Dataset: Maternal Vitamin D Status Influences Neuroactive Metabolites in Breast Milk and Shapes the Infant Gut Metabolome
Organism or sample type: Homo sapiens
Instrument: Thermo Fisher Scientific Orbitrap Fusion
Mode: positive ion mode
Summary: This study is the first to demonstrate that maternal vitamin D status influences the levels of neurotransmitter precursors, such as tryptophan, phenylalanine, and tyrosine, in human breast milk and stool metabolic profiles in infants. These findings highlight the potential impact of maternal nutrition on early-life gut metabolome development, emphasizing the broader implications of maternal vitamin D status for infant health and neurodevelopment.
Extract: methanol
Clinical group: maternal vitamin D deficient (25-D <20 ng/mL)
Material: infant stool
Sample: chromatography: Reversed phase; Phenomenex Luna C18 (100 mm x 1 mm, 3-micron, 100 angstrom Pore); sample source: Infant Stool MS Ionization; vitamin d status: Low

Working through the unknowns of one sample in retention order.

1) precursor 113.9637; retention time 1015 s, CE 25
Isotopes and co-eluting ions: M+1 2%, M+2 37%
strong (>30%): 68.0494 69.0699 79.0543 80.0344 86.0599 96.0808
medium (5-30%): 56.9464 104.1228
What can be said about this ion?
No annotation.

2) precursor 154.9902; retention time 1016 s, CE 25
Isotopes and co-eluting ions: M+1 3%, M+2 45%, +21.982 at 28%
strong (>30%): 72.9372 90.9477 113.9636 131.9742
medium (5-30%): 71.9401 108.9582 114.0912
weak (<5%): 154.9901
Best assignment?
Reads as inorganic or metal-containing ion.

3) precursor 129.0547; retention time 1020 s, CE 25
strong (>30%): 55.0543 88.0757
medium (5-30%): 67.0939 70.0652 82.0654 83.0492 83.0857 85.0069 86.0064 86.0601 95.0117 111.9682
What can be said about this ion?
Losses from the precursor: C2H2O3 to 55.0543. By mass alone: 83.0492 C5H7O+, 55.0543 C4H7+. The spectrum may be mixed.

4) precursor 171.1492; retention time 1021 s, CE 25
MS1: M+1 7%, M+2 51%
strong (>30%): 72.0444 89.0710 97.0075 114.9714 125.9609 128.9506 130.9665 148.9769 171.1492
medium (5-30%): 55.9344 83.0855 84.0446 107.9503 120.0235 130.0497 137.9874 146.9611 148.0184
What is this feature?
Tentative composition C9H19N2O+. This spectrum alone may not be enough to confirm it. Much of the strong signal is not assigned to this ion.

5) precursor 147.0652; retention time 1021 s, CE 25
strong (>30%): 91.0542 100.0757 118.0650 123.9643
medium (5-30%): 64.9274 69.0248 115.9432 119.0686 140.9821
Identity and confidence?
Ion C6H11O4+, likely [M+H]+ of C6H10O4; structure open. Much of the strong signal is not assigned to this ion. The spectrum may be mixed.

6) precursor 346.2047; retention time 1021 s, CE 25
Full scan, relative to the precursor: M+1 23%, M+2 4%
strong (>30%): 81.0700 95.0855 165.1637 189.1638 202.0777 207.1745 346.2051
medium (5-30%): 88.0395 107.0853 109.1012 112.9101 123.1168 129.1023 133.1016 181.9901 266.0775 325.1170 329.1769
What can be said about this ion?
Tentative composition C17H32NO4S+. A better scan would help confirm this.
Peak formulas, by exact mass: 346.2051 precursor; 329.1769 C17H29O4S+ (NH3 lost); 207.1745 C14H23O+; 189.1638 C14H21+; 165.1637 C12H21+; 133.1016 C10H13+; 123.1168 C9H15+; 109.1012 C8H13+; 107.0853 C8H11+; 95.0855 C7H11+; 88.0395 C3H6NO2+; 81.0700 C6H9+

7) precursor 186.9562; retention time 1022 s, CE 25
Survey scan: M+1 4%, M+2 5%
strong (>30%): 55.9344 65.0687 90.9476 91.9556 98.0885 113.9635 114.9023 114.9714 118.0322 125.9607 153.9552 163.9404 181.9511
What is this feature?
Reads as inorganic or metal-containing ion.

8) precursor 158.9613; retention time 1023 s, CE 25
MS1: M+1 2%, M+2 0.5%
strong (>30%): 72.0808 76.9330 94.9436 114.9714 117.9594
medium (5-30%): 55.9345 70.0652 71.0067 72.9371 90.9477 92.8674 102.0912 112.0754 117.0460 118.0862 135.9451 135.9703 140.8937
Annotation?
Reads as inorganic or metal-containing ion.

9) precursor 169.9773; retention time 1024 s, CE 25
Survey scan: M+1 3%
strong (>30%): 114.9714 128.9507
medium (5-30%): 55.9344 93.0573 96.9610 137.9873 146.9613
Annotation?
Reads as inorganic or metal-containing ion.

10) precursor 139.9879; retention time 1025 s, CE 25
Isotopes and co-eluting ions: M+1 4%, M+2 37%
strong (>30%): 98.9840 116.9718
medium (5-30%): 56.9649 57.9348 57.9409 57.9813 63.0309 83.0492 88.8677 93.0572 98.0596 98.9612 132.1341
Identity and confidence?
Reads as inorganic or metal-containing ion.

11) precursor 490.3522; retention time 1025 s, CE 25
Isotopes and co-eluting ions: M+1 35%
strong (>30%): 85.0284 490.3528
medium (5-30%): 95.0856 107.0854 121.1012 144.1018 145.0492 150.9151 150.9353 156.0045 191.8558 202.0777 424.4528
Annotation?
Tentatively the lipid CAR 22:5;O (C29H47NO5, [M+H]+). A better scan would help confirm this.
Peak formulas, by exact mass: 490.3528 precursor; 156.0045 C6H4O5+•; 145.0492 C6H9O4+; 144.1018 C7H14NO2+; 121.1012 C9H13+; 107.0854 C8H11+; 95.0856 C7H11+; 85.0284 C4H5O2+

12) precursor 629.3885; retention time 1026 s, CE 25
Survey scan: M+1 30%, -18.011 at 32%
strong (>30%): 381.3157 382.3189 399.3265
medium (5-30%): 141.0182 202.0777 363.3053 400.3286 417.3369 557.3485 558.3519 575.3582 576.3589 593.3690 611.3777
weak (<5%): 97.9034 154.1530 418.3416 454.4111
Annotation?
Ion C33H57O11+, likely [M+H]+ of C33H56O11; structure open.

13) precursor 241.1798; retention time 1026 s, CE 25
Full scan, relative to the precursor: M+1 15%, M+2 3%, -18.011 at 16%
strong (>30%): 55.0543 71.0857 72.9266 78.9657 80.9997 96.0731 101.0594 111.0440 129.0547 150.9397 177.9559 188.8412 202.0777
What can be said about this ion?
The ion is C14H25O3+. This ion alone may not settle the call.

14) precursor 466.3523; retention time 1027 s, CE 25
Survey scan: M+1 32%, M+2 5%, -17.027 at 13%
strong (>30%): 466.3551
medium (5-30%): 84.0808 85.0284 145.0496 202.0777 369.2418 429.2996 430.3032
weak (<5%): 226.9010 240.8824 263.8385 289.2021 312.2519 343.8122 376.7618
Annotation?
Tentative composition C27H48NO5+.

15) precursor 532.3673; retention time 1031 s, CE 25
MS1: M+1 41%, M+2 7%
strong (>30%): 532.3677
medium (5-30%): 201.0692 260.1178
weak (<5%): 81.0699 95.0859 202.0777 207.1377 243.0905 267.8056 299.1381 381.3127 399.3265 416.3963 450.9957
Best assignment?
By mass alone: 95.0859 C7H11+, 81.0699 C6H9+.

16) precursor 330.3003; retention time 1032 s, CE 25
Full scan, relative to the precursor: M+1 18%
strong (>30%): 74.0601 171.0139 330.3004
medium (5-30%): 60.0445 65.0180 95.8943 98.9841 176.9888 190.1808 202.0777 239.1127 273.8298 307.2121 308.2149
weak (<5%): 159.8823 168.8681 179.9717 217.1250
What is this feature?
Tentative composition C19H40NO3+.

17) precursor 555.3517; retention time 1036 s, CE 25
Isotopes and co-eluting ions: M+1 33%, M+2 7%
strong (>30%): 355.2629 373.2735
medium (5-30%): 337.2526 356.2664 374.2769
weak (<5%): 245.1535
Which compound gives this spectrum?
Ion C30H51O9+, likely [M+H]+ of C30H50O9; structure open. Much of the strong signal is not assigned to this ion.

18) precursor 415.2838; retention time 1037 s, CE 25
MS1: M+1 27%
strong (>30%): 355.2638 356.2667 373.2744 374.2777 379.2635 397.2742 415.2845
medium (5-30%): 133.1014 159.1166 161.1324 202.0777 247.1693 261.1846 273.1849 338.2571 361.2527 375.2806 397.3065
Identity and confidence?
Tentative composition C26H39O4+.
Peak formulas, by exact mass: 415.2845 precursor; 397.2742 C26H37O3+ (H2O lost); 379.2635 C26H35O2+ (2 H2O lost); 373.2744 C24H37O3+ (C2H2O lost); 361.2527 C26H33O+ (3 H2O lost); 355.2638 C24H35O2+ (C2H4O2 lost); 273.1849 C18H25O2+; 261.1846 C17H25O2+; 247.1693 C16H23O2+; 161.1324 C12H17+; 159.1166 C12H15+; 133.1014 C10H13+

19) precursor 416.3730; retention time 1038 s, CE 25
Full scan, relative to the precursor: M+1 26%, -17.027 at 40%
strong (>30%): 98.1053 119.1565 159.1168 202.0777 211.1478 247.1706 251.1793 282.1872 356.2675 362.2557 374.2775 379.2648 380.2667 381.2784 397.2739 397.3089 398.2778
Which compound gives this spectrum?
Tentative composition C24H50NO4+. A better scan would help confirm this. Much of the strong signal is not assigned to this ion.

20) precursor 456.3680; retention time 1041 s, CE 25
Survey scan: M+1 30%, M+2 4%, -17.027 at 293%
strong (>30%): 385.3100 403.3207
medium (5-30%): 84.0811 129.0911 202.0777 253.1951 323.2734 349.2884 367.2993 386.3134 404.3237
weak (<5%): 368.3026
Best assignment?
Likely CC(CCC(O)CCO)C1CCC2C3C(O)CC4CC(O)CCC4(C)C3CC(O)C12C or a close isomer (C26H46O5, [M+NH4]+). Likely class: Steroids and steroid derivatives.
Ranked candidates for C26H46O5 [M+NH4]+: 25% CC(O)C(O)CCC(C)C1CCC2C3C(O)CC4CC(O)CCC4(C)C3CC(O)C12C; 22% CC(CCC(O)CCO)C1CCC2C3C(O)CC4CC(O)CCC4(C)C3CC(O)C12C; 3% CC(CC(O)CCCO)C1CCC2C3C(O)CC4CC(O)CCC4(C)C3CC(O)C12C; 50% other
Peak formulas, by exact mass: 403.3207 C26H43O3+ (2 H2O + NH3 lost); 385.3100 C26H41O2+ (H9NO3 lost); 367.2993 C26H39O+ (H11NO4 lost); 323.2734 C24H35+; 129.0911 C7H13O2+

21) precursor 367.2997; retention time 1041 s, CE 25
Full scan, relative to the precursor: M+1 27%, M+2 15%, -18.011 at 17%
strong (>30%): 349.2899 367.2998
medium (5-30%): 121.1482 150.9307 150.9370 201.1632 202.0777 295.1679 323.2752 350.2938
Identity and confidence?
The ion is C26H39O+. This ion alone may not settle the call.

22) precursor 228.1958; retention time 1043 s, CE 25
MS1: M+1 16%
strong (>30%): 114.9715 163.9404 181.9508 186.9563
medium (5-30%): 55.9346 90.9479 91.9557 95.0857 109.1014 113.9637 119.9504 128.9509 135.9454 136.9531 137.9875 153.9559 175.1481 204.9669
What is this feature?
Reads as inorganic or metal-containing ion.

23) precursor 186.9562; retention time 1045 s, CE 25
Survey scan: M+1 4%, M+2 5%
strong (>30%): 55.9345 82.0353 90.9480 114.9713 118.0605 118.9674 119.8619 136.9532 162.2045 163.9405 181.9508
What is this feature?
Reads as inorganic or metal-containing ion.

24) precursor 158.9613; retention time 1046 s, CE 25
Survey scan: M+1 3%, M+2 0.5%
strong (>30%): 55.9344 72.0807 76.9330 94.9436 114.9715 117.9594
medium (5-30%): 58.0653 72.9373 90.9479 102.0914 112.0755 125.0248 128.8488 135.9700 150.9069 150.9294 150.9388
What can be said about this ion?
Reads as inorganic or metal-containing ion.

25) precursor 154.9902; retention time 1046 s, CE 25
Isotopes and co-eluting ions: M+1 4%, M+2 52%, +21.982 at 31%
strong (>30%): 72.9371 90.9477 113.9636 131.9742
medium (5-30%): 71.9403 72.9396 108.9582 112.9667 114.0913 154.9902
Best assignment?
Reads as inorganic or metal-containing ion.
